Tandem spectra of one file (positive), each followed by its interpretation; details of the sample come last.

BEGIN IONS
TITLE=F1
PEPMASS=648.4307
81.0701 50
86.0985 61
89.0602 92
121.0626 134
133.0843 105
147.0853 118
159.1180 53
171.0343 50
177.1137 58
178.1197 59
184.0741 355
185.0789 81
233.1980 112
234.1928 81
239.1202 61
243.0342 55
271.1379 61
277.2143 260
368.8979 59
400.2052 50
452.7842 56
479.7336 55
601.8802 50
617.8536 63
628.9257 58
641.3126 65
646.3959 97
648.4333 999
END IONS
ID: Unassigned. tR 556 s.

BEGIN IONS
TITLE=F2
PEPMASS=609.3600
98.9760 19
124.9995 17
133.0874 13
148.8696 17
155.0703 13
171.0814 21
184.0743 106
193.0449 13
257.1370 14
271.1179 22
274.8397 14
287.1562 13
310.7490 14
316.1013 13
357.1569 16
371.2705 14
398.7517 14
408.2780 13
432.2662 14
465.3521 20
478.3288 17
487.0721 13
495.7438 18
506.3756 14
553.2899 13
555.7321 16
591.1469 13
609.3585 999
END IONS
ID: No annotation. tR 558 s.

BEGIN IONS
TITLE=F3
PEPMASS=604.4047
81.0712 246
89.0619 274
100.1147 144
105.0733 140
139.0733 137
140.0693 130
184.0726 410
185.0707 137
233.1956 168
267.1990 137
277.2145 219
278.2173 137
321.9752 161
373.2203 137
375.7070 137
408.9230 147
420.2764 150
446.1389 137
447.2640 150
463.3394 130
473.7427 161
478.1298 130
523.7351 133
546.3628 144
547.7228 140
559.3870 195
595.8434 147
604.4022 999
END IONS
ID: No confident match or formula. tR 560 s.

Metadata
MS platform: maXis 4G
Run type: blank
Dataset: Nobel twin study blood plasma
Accession: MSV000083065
